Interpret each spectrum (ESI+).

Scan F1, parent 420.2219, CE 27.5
81.0704; 65 [C6H9+]
85.0288; 63 [C4H5O2+]
93.0702; 216 [C7H9+]
95.0860; 45 [C7H11+]
105.0701; 73 [C8H9+]
107.0857; 87 [C8H11+]
119.0855; 42 [C9H11+]
121.0648; 58 [C8H9O+]
121.1013; 97 [C9H13+]
135.1166; 203 [C10H15+]
139.0750; 57 [C8H11O2+]
145.1008; 77 [C11H13+]
163.1116; 132 [C11H15O+]
191.1064; 121 [C12H15O2+]
209.1169; 1000 [C12H17O3+]
210.1202; 48
223.1325; 676 [C13H19O3+ (C6H15NO6 lost)]
227.1267; 58
241.1429; 96 [C13H21O4+ (C6H13NO5 lost)]
250.1435; 47
Assignment: Ion formula probably C19H34NO9+. Confidence 0.65.

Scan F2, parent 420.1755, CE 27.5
70.0658; 53 [C4H8N+]
84.0812; 55 [C5H10N+]
107.0494; 203 [C7H7O+]
114.0916; 54 [C6H12NO+]
118.0654; 135 [C8H8N+]
123.0438; 40 [C7H7O2+]
132.0805; 46 [C9H10N+]
144.0807; 103 [C10H10N+]
146.0599; 599 [C9H8NO+]
159.0918; 78 [C10H11N2+]
170.0613; 58
188.0704; 1000 [C11H10NO2+]
205.0970; 417 [C11H13N2O2+]
209.0807; 58 [C11H13O4+]
Assignment: Ion formula probably C20H26N3O7+. Likely class: Carboxylic acids and derivatives. Confidence 0.69.

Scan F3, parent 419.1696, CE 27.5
79.0549; 96 [C6H7+]
105.0700; 66 [C8H9+]
107.0494; 160 [C7H7O+]
123.0441; 82 [C7H7O2+]
131.0854; 65 [C10H11+]
145.0649; 100 [C10H9O+]
159.0803; 124 [C11H11O+]
167.0703; 668 [C9H11O3+]
173.0602; 111 [C11H9O2+]
177.0544; 76 [C10H9O3+]
181.0495; 212 [C9H9O4+]
191.0700; 173 [C11H11O3+]
205.0858; 148 [C12H13O3+]
208.0517; 131 [C14H8O2+•]
209.0804; 72 [C11H13O4+]
217.0858; 188 [C13H13O3+]
236.0468; 85
247.0968; 109 [C14H15O4+ (C8H12O4 lost)]
249.1125; 222 [C14H17O4+ (C8H10O4 lost)]
254.0577; 82
269.0803; 207 [C16H13O4+ (C6H14O4 lost)]
315.0858; 708 [C17H15O6+ (C5H12O2 lost)]
330.1095; 1000 [C18H18O6+•]
343.1181; 86 [C19H19O6+ (C3H8O2 lost)]
351.1230; 114 [C21H19O5+ (CH8O3 lost)]
369.1330; 125 [C21H21O6+ (CH6O2 lost)]
383.1497; 191 [C22H23O6+ (2 H2O lost)]
401.1612; 168 [C22H25O7+ (H2O lost)]
Assignment: Tentatively syringaresinol, COc1cc(C2OCC3C(c4cc(OC)c(O)c(OC)c4)OCC23)cc(OC)c1O (C22H26O8, [M+H]+). Confidence 0.64.
Chance of each structure for C22H26O8 [M+H]+: 64% syringaresinol, COc1cc(C2OCC3C(c4cc(OC)c(O)c(OC)c4)OCC23)cc(OC)c1O; 36% something else

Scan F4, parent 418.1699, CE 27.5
55.0550; 49 [C4H7+]
57.0342; 45 [C3H5O+]
85.0289; 110 [C4H5O2+]
91.0547; 1000 [C7H7+]
97.0287; 51 [C5H5O2+]
114.0916; 80 [C6H12NO+]
137.0597; 80 [C8H9O2+]
149.0232; 506 [C8H5O3+]
149.0958; 52 [C10H13O+]
150.0995; 55
163.0390; 194 [C9H7O3+]
167.0702; 134 [C9H11O3+]
168.0727; 68
188.0705; 56 [C11H10NO2+]
193.0858; 523 [C11H13O3+]
211.0962; 181 [C11H15O4+]
219.1013; 43 [C13H15O3+ (C5H13NO7 lost)]
221.0807; 238 [C12H13O4+ (C6H15NO6 lost)]
388.1480; 41
401.1600; 75
Assignment: Ion formula probably C18H28NO10+. Confidence 0.57.

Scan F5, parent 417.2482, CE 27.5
67.0549; 113 [C5H7+]
71.0498; 215 [C4H7O+]
79.0548; 172 [C6H7+]
81.0704; 307 [C6H9+]
91.0546; 145 [C7H7+]
93.0703; 228 [C7H9+]
95.0859; 272 [C7H11+]
99.0808; 101 [C6H11O+]
105.0702; 408 [C8H9+]
107.0858; 291 [C8H11+]
109.1015; 163 [C8H13+]
119.0857; 165 [C9H11+]
121.1012; 147 [C9H13+]
125.0961; 209 [C8H13O+]
131.0854; 97 [C10H11+]
133.1011; 620 [C10H13+]
143.1066; 214 [C8H15O2+]
145.1012; 105 [C11H13+]
147.1168; 140 [C11H15+]
149.1325; 147 [C11H17+]
159.1165; 117 [C12H15+]
167.0702; 1000 [C9H11O3+]
167.1428; 368 [C11H19O+]
173.0597; 134 [C11H9O2+]
181.0493; 370 [C9H9O4+]
191.0703; 113 [C11H11O3+]
201.1637; 102 [C15H21+]
219.1741; 375 [C15H23O+ (C6H14O7 lost)]
Assignment: Likely formula C21H36O8 ([M+H]+, ion C21H37O8+). Confidence 0.84.

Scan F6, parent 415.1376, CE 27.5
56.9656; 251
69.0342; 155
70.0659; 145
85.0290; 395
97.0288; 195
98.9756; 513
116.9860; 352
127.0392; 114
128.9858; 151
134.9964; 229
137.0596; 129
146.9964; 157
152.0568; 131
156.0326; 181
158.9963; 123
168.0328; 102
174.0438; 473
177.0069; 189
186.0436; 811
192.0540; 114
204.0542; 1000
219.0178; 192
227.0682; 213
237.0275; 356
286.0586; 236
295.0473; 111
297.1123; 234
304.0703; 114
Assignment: By mass alone: 127.0392 C6H7O3+, 97.0288 C5H5O2+, 85.0290 C4H5O2+.

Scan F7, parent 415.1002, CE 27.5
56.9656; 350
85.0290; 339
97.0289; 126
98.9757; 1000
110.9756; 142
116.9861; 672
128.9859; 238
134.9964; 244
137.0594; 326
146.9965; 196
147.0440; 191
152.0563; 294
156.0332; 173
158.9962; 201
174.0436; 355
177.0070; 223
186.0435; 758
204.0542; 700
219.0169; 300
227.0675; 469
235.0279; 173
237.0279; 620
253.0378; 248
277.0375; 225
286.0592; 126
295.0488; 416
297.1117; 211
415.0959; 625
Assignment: Probably not a sample metabolite as such: calcium adduct ion, CaC12H25NO12+. Confidence 0.56.

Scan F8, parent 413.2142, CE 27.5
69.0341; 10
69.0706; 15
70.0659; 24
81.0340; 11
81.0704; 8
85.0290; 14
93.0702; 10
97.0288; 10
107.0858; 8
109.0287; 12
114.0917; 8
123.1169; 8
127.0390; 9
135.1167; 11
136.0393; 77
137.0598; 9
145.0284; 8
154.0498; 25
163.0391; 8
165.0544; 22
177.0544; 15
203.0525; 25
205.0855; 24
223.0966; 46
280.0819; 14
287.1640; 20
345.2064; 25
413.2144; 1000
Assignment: By mass alone: 154.0498 C7H8NO3+, 135.1167 C10H15+, 127.0390 C6H7O3+, 123.1169 C9H15+, 114.0917 C6H12NO+, 109.0287 C6H5O2+, 107.0858 C8H11+, 97.0288 C5H5O2+, 93.0702 C7H9+, 85.0290 C4H5O2+, 81.0704 C6H9+, 81.0340 C5H5O+, 69.0341 C4H5O+.

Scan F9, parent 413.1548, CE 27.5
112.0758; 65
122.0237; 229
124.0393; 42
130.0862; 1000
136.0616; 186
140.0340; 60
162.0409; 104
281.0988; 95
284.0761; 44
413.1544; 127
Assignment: By mass alone: 162.0409 C6H4N5O+, 140.0340 C6H6NO3+, 136.0616 C5H6N5+, 130.0862 C6H12NO2+, 112.0758 C6H10NO+. Often a marker: 136.0616 (protonated adenine); isomers are possible.

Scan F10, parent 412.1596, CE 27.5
112.0759; 57 [C6H10NO+]
121.0285; 567 [C7H5O2+]
130.0862; 1000 [C6H12NO2+]
292.1385; 45 [C12H22NO7+ (C7H4O2 lost)]
412.1578; 50 [precursor]
Assignment: Ion formula probably C19H26NO9+. Confidence 0.61.

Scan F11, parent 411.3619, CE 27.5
55.0551; 104 [C4H7+]
57.0708; 102 [C4H9+]
67.0550; 157 [C5H7+]
69.0706; 178 [C5H9+]
81.0705; 681 [C6H9+]
83.0864; 91 [C6H11+]
85.0654; 131 [C5H9O+]
93.0704; 138 [C7H9+]
95.0860; 1000 [C7H11+]
105.0703; 107 [C8H9+]
107.0858; 171 [C8H11+]
109.1014; 332 [C8H13+]
119.0856; 135 [C9H11+]
121.1015; 172 [C9H13+]
123.1169; 238 [C9H15+]
133.1014; 110 [C10H13+]
135.1168; 112 [C10H15+]
137.1324; 726 [C10H17+]
145.1012; 92 [C11H13+]
147.1168; 78 [C11H15+]
149.1321; 124 [C11H17+]
151.1479; 86 [C11H19+]
159.1169; 80 [C12H15+]
173.1324; 84 [C13H17+]
243.2106; 156 [C18H27+ (C11H20O lost)]
343.1911; 86
393.3506; 110
411.3631; 373 [precursor]
Assignment: Likely formula C29H46O ([M+H]+, ion C29H47O+). Confidence 0.84.

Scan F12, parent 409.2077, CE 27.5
70.0659; 126 [C4H8N+]
72.0815; 139 [C4H10N+]
85.0287; 41 [C4H5O2+]
107.0492; 43 [C7H7O+]
114.1028; 66 [C5H12N3+]
119.0492; 48 [C8H7O+]
120.0808; 178 [C8H10N+]
130.0863; 171 [C6H12NO2+]
131.0898; 72
133.0648; 56 [C9H9O+]
145.0651; 43 [C10H9O+]
146.0599; 52 [C9H8NO+]
147.0438; 219 [C9H7O2+]
148.0467; 53
188.0702; 108 [C11H10NO2+]
190.0860; 222 [C11H12NO2+]
200.0702; 147 [C12H10NO2+]
218.0809; 66 [C12H12NO3+ (C7H17N3O3 lost)]
227.1179; 67 [C14H15N2O+ (C5H14N2O5 lost)]
230.1175; 72 [C14H16NO2+ (C5H13N3O4 lost)]
241.1332; 141 [C15H17N2O+ (C4H12N2O5 lost)]
242.1168; 112 [C13H14N4O+•]
259.1443; 113 [C15H19N2O2+ (C4H10N2O4 lost)]
260.1274; 373 [C13H16N4O2+•]
284.1387; 75
302.1497; 115 [C16H20N3O3+ (C3H9NO3 lost)]
319.1759; 961 [C16H23N4O3+ (C3H6O3 lost)]
409.2066; 1000 [precursor]
Assignment: Ion formula probably C19H29N4O6+. This spectrum alone may not be enough to confirm it. Confidence 0.64.

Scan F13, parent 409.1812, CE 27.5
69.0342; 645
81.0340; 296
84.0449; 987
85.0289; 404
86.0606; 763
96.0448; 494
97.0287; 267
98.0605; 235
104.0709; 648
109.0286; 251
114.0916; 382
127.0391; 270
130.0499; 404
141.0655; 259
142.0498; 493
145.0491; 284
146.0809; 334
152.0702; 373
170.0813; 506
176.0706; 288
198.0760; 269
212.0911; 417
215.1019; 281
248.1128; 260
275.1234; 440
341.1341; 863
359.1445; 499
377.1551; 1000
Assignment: Neutral losses: CH4O to 377.1551. By mass alone: 170.0813 C8H12NO3+, 146.0809 C6H12NO3+, 142.0498 C6H8NO3+, 130.0499 C5H8NO3+, 127.0391 C6H7O3+, 114.0916 C6H12NO+, 109.0286 C6H5O2+, 104.0709 C4H10NO2+, 98.0605 C5H8NO+, 97.0287 C5H5O2+, 96.0448 C5H6NO+, 86.0606 C4H8NO+, 85.0289 C4H5O2+, 84.0449 C4H6NO+, 81.0340 C5H5O+. Often a marker: 84.0449 (glutamate or glutamine fragment); isomers are possible.

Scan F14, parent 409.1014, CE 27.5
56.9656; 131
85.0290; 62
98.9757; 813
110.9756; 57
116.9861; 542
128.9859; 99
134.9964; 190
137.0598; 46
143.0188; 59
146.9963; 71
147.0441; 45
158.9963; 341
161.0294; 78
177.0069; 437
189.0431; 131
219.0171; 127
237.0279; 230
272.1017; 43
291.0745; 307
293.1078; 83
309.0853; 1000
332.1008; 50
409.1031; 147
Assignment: Probably not a sample metabolite as such: calcium adduct ion, CaC14H25O11+. Confidence 0.58.

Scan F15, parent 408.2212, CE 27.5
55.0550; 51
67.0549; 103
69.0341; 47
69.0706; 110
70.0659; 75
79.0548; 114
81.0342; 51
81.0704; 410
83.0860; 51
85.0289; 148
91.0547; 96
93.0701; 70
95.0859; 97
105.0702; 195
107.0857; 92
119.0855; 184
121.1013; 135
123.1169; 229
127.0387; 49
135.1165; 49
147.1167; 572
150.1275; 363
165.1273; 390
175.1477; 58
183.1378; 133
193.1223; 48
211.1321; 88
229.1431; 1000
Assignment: Candidate ion formulas, none certain: C18H34NO9+, score 0.25. By mass alone: 165.1273 C11H17O+, 150.1275 C10H16N+, 147.1167 C11H15+, 123.1169 C9H15+, 121.1013 C9H13+, 119.0855 C9H11+, 107.0857 C8H11+, 105.0702 C8H9+, 95.0859 C7H11+, 93.0701 C7H9+, 91.0547 C7H7+, 85.0289 C4H5O2+, 83.0860 C6H11+, 81.0704 C6H9+, 79.0548 C6H7+.

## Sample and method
Study organism: Ziziphus jujuba
Mass spectrometer: Q Exactive
Project: Reference metabolome of Ziziphus jujuba, several tissues, redundant spectra removed
